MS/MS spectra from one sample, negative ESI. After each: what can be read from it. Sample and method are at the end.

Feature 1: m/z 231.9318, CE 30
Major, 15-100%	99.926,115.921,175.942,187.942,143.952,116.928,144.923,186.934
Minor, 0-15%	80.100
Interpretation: Reads as inorganic or metal-containing ion. Estimated probability 0.80. Observed at 0.0 min.

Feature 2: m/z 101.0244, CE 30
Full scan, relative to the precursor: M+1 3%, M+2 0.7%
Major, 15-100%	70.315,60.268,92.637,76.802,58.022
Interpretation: Ion formula probably C4H5O3-. This scan alone may not settle the call. Some main peaks are unassigned, so the spectrum may be mixed. Observed at 0.0 min.

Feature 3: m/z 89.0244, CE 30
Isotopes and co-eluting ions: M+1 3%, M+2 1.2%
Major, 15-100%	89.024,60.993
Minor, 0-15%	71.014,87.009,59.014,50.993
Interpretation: [M-H]- of C3H6O3; probably Dihydroxyacetone, O=C(CO)CO or a near isomer. Estimated probability 0.72. Observed at 0.0 min.
Ranked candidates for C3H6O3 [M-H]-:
Dihydroxyacetone, O=C(CO)CO 26%
Lactic acid, CC(O)C(=O)O 15%
3-hydroxypropionic acid, O=C(O)CCO 7%
not listed 52%
Peak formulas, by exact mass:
m/z 59.014 C2H3O2-
m/z 60.993 CHO3-
m/z 71.014 C3H3O2-
m/z 89.024 C3H5O3- precursor

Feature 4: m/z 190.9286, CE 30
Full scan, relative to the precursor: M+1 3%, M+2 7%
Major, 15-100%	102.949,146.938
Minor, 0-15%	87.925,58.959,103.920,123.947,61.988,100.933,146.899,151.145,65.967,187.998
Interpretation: Reads as inorganic or metal-containing ion. Estimated probability 0.80. Observed at 0.0 min.

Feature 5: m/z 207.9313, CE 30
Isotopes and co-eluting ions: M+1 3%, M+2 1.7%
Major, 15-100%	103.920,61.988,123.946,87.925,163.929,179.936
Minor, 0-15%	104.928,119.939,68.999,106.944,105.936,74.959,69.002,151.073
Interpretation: Reads as inorganic or metal-containing ion. Estimated probability 0.80. Observed at 0.0 min.

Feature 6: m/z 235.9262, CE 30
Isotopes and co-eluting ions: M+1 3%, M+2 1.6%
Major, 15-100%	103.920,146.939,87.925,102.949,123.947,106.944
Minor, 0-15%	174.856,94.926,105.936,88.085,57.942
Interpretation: Reads as inorganic or metal-containing ion. Estimated probability 0.80. Observed at 0.0 min.

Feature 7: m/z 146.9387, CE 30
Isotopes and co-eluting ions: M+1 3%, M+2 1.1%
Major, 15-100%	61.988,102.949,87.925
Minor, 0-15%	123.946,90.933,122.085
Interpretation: Reads as inorganic or metal-containing ion. Estimated probability 0.80. Observed at 0.0 min.

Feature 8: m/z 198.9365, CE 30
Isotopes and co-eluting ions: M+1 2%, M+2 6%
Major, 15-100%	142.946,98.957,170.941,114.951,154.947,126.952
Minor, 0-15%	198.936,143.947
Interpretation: Reads as inorganic or metal-containing ion. Estimated probability 0.80. Observed at 0.3 min.

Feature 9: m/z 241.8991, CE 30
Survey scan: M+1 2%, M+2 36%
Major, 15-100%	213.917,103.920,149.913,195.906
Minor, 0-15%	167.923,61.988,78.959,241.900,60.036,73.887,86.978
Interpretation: Reads as inorganic or metal-containing ion. Estimated probability 0.80. Observed at 0.3 min.

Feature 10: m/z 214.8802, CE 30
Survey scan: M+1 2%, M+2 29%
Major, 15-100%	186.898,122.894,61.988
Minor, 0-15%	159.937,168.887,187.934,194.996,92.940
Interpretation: Reads as inorganic or metal-containing ion. Estimated probability 0.80. Observed at 0.3 min.

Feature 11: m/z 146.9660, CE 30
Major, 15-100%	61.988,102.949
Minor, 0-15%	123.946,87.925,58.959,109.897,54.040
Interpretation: Reads as inorganic or metal-containing ion. This scan alone may not settle the call. Estimated probability 0.78. The spectrum may be mixed. Observed at 0.6 min.

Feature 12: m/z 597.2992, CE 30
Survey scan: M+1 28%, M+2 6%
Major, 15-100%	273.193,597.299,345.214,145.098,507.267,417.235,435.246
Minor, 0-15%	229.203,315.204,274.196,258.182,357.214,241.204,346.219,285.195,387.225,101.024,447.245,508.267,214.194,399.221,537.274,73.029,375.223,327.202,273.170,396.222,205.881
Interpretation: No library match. No formula scored well. Precursor loses C6H10O5 to 435.246, C6H12O6 to 417.235, C12H20O10 to 273.193. Observed at 0.6 min.

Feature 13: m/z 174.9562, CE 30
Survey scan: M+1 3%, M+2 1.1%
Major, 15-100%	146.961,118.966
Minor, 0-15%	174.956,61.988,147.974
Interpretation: Reads as inorganic or metal-containing ion. Estimated probability 0.65. Observed at 0.6 min.

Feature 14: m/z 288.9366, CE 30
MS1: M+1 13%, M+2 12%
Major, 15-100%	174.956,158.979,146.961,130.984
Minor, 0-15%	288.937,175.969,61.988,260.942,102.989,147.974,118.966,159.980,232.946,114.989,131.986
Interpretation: Reads as inorganic or metal-containing ion. Estimated probability 0.80. Observed at 0.6 min.

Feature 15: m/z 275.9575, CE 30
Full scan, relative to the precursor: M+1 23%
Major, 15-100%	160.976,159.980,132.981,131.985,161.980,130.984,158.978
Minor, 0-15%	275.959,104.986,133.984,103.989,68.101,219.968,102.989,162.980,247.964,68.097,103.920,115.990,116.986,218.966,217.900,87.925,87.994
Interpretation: Reads as inorganic or metal-containing ion. Estimated probability 0.80. Observed at 0.6 min.

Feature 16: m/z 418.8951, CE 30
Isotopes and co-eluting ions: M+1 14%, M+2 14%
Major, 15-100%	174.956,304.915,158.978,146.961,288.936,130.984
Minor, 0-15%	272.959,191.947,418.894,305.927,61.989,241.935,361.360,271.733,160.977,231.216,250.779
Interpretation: Reads as inorganic or metal-containing ion. Estimated probability 0.80. Observed at 0.6 min.

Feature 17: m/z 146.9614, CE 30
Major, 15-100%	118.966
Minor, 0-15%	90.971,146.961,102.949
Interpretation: Reads as inorganic or metal-containing ion. This scan alone may not settle the call. Estimated probability 0.78. Observed at 0.7 min.

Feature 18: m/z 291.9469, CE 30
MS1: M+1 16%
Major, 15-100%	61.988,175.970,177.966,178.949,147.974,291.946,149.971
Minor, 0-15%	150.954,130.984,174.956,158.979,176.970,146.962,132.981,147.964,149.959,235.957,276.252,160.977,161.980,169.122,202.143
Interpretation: Reads as inorganic or metal-containing ion. Estimated probability 0.80. Observed at 0.7 min.

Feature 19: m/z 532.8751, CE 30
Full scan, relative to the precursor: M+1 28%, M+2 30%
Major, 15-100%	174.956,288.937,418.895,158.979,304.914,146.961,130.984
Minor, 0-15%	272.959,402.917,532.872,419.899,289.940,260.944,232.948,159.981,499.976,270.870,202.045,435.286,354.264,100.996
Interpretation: Reads as inorganic or metal-containing ion. Estimated probability 0.80. Observed at 0.7 min.

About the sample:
Instrument: Thermo Scientific Q Exactive Plus
MassIVE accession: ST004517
